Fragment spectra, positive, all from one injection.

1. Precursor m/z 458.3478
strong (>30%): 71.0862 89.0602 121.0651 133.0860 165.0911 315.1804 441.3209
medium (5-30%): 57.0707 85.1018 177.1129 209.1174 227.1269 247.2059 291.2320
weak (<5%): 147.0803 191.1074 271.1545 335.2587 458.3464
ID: Tentatively CCCCCCCCCc1ccc(OCCOCCOCCOCCOCCO)cc1 or a related isomer (C25H44O6, [M+NH4]+). Observed at 449 s.
Ranked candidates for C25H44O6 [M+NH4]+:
CCCCCCC(C)(C)c1ccc(OCCOCCOCCOCCOCCO)cc1 (0.28)
CCCCCCCCCc1ccc(OCCOCCOCCOCCOCCO)cc1 (0.14)
other (0.58)
Fragment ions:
57.0707 = C4H9+
71.0862 = C5H11+
85.1018 = C6H13+
121.0651 = C8H9O+
147.0803 = C10H11O+
165.0911 = C10H13O2+
209.1174 = C12H17O3+
227.1269 = C12H19O4+
247.2059 = C17H27O+
315.1804 = C16H27O6+
441.3209 = C25H45O6+ (loss of NH3)
458.3464 = C25H48NO6+ precursor

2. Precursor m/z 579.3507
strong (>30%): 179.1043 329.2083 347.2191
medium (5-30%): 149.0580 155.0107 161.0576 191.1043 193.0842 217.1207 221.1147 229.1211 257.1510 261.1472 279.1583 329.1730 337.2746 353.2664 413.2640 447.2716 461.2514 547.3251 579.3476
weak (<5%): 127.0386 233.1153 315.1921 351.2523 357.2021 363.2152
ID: Ion formula probably C30H52NaO9+. This ion alone may not settle the call. Observed at 453 s.
Fragment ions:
127.0386 = C6H7O3+
149.0580 = C7H10NaO2+
161.0576 = C8H10NaO2+
179.1043 = C9H16NaO2+
191.1043 = C10H16NaO2+
193.0842 = C9H14NaO3+
217.1207 = C12H18NaO2+
221.1147 = C11H18NaO3+
229.1211 = C13H18NaO2+
233.1153 = C12H18NaO3+
257.1510 = C15H22NaO2+
261.1472 = C14H22NaO3+
315.1921 = C18H28NaO3+
329.1730 = C18H26NaO4+
329.2083 = C19H30NaO3+
337.2746 = C21H37O3+
347.2191 = C19H32NaO4+
353.2664 = C19H38NaO4+
357.2021 = C20H30NaO4+
447.2716 = C24H40NaO6+
461.2514 = C24H38NaO7+
547.3251 = C29H48NaO8+ (loss of CH4O)
579.3476 = C30H52NaO9+ precursor

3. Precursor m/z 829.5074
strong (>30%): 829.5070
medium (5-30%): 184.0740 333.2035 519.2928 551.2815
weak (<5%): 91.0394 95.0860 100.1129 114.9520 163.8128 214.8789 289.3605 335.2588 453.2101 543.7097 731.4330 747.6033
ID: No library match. No formula scored well. By mass alone: 100.1129 C6H14N+, 95.0860 C7H11+. Observed at 453 s.

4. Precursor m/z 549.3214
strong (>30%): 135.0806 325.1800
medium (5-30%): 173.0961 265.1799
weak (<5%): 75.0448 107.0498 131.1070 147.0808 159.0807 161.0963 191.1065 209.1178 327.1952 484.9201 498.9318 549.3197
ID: Ion formula probably C32H46NaO6+. This ion alone may not settle the call. Observed at 454 s.
Fragment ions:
135.0806 = C9H11O+
173.0961 = C12H13O+
191.1065 = C12H15O2+
265.1799 = C16H25O3+
325.1800 = C21H25O3+
549.3197 = C32H46NaO6+ precursor

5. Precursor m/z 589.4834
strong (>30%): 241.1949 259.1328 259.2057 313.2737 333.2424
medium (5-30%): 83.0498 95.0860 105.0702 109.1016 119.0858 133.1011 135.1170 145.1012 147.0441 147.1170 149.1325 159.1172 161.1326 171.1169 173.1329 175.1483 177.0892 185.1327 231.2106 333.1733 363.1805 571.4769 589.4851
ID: C37H65O5+; most likely C37H64O5 as [M+H]+. No structure assigned. Observed at 460 s.
Fragment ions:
83.0498 = C5H7O+
95.0860 = C7H11+
105.0702 = C8H9+
109.1016 = C8H13+
119.0858 = C9H11+
133.1011 = C10H13+
135.1170 = C10H15+
145.1012 = C11H13+
147.0441 = C9H7O2+
147.1170 = C11H15+
149.1325 = C11H17+
159.1172 = C12H15+
161.1326 = C12H17+
171.1169 = C13H15+
173.1329 = C13H17+
175.1483 = C13H19+
185.1327 = C14H17+
231.2106 = C17H27+
241.1949 = C18H25+
259.1328 = C16H19O3+
259.2057 = C18H27O+
313.2737 = C19H37O3+
333.2424 = C21H33O3+
589.4851 = C37H65O5+ precursor

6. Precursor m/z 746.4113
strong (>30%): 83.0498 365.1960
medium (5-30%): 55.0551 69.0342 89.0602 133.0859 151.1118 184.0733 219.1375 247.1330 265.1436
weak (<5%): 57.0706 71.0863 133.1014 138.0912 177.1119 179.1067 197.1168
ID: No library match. Formula candidates: C40H60NO12+, score 0.48. By mass alone: 89.0602 C4H9O2+, 83.0498 C5H7O+, 69.0342 C4H5O+, 55.0551 C4H7+. Observed at 461 s.

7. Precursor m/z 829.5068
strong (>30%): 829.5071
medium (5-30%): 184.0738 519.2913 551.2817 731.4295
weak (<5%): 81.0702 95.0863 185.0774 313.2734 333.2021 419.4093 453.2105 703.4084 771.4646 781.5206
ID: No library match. No formula scored well. By mass alone: 95.0863 C7H11+, 81.0702 C6H9+. Observed at 463 s.

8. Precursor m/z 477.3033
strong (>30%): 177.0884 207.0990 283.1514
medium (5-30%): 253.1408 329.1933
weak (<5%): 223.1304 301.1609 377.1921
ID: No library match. No formula scored well. Observed at 468 s.

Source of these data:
Source: Ratibida pinnata
Acquired on: Orbitrap Fusion
Run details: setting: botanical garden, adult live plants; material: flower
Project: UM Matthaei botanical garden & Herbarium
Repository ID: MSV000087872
